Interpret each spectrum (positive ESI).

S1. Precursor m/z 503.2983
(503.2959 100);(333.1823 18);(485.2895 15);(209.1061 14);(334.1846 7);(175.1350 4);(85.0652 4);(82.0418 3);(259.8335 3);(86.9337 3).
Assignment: Precursor loses H2O to 485.2895. Tentative composition C27H44NaO7+. This scan alone may not settle the call. Eluted at 224 s.

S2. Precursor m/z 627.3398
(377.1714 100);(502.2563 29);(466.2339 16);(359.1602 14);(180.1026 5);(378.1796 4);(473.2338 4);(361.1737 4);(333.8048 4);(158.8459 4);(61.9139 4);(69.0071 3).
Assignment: Fragment formulas: 473.2338 C30H33O5+, 466.2339 C26H32N3O5+, 378.1796 C22H24N3O3+, 377.1714 C19H25N2O6+, 359.1602 C19H23N2O5+, 180.1026 C10H14NO2+. Tentative composition C33H47N4O8+. Estimated probability 0.63. Eluted at 224 s.

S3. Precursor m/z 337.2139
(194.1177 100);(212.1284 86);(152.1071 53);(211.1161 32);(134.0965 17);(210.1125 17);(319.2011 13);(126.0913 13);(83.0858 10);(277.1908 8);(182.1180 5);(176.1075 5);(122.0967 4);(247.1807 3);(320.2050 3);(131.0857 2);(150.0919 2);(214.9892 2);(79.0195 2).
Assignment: Composition C21H30NaO2+; not identified further. This ion alone may not settle the call. Much of the strong signal is not assigned to this ion. Eluted at 224 s.

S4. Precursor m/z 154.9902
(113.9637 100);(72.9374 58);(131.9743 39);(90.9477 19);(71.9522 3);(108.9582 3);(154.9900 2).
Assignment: Likely inorganic or metal-containing ion. Estimated probability 0.80. Eluted at 225 s.

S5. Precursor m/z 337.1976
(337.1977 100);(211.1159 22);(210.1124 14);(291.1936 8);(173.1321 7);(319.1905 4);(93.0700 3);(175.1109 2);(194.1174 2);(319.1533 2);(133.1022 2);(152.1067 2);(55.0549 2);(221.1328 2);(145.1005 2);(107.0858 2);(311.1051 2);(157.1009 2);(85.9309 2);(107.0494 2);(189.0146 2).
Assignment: Precursor loses CH2O2 to 291.1936. Fragments with one fitting formula: 173.1321 C13H17+, 145.1005 C11H13+, 107.0858 C8H11+, 93.0700 C7H9+, 55.0549 C4H7+. Formula: undetermined. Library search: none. Eluted at 226 s.

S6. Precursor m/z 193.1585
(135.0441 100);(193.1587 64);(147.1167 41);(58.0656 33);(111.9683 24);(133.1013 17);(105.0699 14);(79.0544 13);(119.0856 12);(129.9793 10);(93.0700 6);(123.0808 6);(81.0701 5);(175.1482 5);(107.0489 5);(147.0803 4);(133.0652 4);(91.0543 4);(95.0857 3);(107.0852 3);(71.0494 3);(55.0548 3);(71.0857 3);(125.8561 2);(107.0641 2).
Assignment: Precursor loses C2H6O to 147.1167. Fragments: 147.1167 C11H15+, 133.1013 C10H13+, 105.0699 C8H9+, 79.0544 C6H7+. Composition C13H21O+; not identified further. Eluted at 226 s.

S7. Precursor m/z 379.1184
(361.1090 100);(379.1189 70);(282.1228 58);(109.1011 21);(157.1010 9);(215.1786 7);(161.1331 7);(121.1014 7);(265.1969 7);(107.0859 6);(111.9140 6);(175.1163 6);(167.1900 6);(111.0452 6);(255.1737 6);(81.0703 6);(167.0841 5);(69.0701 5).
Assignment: Precursor loses H2O to 361.1090. Fragments with one fitting formula: 161.1331 C12H17+, 157.1010 C12H13+, 121.1014 C9H13+, 109.1011 C8H13+, 107.0859 C8H11+. Tentative formulas, best first: C17H24NaO6S+, score 0.24. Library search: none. Eluted at 227 s.

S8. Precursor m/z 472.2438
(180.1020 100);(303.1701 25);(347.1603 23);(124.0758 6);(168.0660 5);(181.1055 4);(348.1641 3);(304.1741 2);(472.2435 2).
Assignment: Tentative composition C25H34N3O6+. This scan alone may not settle the call. Estimated probability 0.88. Eluted at 227 s.

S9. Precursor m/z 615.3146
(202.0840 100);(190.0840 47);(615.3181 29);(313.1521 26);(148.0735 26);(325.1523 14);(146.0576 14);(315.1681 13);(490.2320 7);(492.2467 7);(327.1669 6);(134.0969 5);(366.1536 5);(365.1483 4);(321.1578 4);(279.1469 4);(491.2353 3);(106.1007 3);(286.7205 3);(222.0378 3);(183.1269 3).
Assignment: Peaks explained: 202.0840 C10H13NNaO2+, 190.0840 C9H13NNaO2+, 148.0735 C7H11NNaO+. [M+Na]+ of C33H44N4O6; best candidate, uncertain: Urobilinogen, CCC1=C(C)C(Cc2[nH]c(Cc3[nH]c(CC4NC(=O)C(C)=C4CC)c(C)c3CCC(=O)O)c(CCC(=O)O)c2C)NC1=O. Likely class: Tetrapyrroles and derivatives. Estimated probability 0.69. Eluted at 229 s.
Structure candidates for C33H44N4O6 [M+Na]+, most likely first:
- Urobilinogen, CCC1=C(C)C(Cc2[nH]c(Cc3[nH]c(CC4NC(=O)C(C)=C4CC)c(C)c3CCC(=O)O)c(CCC(=O)O)c2C)NC1=O (69%)
- CCC1=C(C)C(Cc2[nH]c(Cc3[nH]c(CC4NC(=O)C(CC)=C4C)c(C)c3CCC(=O)O)c(CCC(=O)O)c2C)NC1=O (8%)
- not listed (23%)

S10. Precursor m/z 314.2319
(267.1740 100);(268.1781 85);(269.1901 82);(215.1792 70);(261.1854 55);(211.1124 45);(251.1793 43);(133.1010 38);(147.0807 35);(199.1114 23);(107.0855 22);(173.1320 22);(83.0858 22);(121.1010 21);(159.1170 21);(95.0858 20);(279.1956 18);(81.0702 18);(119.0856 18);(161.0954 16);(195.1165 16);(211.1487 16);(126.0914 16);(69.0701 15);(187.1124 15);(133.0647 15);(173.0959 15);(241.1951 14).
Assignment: Precursor loses H2O + NH3 to 279.1956. Likely formula C17H28O4 ([M+NH4]+, ion C17H32NO4+). This scan alone may not settle the call. Estimated probability 0.82. Eluted at 229 s.

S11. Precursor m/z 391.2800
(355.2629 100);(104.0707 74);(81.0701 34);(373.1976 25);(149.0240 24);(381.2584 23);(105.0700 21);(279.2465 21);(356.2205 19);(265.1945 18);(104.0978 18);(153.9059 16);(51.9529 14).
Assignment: Fragments with one fitting formula: 105.0700 C8H9+, 104.0707 C4H10NO2+, 81.0701 C6H9+. Formula: undetermined. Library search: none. Eluted at 229 s.

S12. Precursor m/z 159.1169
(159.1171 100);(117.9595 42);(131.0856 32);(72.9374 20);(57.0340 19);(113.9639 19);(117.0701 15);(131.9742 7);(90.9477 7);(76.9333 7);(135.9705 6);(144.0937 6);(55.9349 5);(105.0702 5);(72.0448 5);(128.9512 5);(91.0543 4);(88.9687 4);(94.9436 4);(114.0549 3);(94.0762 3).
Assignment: Precursor loses C2H4 to 131.0856, C3H6 to 117.0701. Composition C12H15+; not identified further. This scan alone may not settle the call. Eluted at 229 s.

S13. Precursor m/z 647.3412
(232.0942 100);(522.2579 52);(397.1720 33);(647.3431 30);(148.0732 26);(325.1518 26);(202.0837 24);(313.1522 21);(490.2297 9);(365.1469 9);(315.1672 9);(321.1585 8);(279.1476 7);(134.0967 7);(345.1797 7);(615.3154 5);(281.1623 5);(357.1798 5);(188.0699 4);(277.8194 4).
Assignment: Peaks explained: 490.2297 C26H33N3NaO5+, 279.1476 C16H20N2NaO+, 232.0942 C11H15NNaO3+, 202.0837 C10H13NNaO2+, 148.0732 C7H11NNaO+, 134.0967 C9H12N+. Likely formula C34H48N4O7 ([M+Na]+, ion C34H48N4NaO7+). Estimated probability 0.82. Eluted at 230 s.

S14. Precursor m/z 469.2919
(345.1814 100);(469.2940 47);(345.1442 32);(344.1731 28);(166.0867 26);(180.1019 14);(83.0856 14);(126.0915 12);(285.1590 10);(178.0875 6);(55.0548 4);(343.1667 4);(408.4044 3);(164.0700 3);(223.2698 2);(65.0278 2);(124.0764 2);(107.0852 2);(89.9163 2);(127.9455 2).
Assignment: Tentative composition C27H42NaO5+. This ion alone may not settle the call. Much of the strong signal is not assigned to this ion. Eluted at 230 s.

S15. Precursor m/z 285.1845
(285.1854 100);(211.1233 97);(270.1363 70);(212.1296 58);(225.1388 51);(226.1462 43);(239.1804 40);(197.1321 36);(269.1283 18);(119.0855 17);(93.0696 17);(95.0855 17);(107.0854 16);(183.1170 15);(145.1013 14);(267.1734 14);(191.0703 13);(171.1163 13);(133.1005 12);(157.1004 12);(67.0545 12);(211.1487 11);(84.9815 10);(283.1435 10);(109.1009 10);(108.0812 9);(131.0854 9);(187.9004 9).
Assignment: Probably not a sample metabolite as such: calcium adduct ion, CaC13H29N2O2+. Estimated probability 0.55. Eluted at 231 s.

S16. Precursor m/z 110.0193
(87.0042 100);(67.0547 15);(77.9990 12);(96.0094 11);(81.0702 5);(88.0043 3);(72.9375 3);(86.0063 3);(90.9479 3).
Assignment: Formula: undetermined. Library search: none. Eluted at 231 s.

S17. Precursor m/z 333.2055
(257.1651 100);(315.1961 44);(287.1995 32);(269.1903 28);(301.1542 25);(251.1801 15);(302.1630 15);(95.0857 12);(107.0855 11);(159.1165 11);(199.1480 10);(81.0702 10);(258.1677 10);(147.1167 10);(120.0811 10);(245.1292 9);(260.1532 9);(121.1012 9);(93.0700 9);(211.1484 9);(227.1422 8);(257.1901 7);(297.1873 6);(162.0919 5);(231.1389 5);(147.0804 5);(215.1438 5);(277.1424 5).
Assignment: Precursor loses H2O to 315.1961, CH5N to 302.1630, CH2O2 to 287.1995, CH2O2 + H2O to 269.1903. Fragments with one fitting formula: 159.1165 C12H15+, 147.1167 C11H15+, 107.0855 C8H11+, 95.0857 C7H11+, 81.0702 C6H9+. Formula: undetermined. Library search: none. Eluted at 233 s.

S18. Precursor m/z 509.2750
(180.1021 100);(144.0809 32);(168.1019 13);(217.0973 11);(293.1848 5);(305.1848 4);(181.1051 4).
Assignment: Fragments with one fitting formula: 144.0809 C10H10N+. Tentative formulas, best first: C28H37N4O5+, score 0.18. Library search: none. Eluted at 233 s.

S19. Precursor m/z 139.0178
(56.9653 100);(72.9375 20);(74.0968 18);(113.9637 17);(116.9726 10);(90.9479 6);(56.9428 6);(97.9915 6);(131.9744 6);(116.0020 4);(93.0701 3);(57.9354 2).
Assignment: Likely inorganic or metal-containing ion. Estimated probability 0.80. Eluted at 234 s.

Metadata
Organism or sample type: Rattus norvegicus
Mass spectrometer: Q Exactive
Preparation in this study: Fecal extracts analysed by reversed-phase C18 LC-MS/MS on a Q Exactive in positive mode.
Treatment: control diet
Setting: chronic disruption of rhythms
Material: feces
Dataset: ONR Primary - Rat - fecal
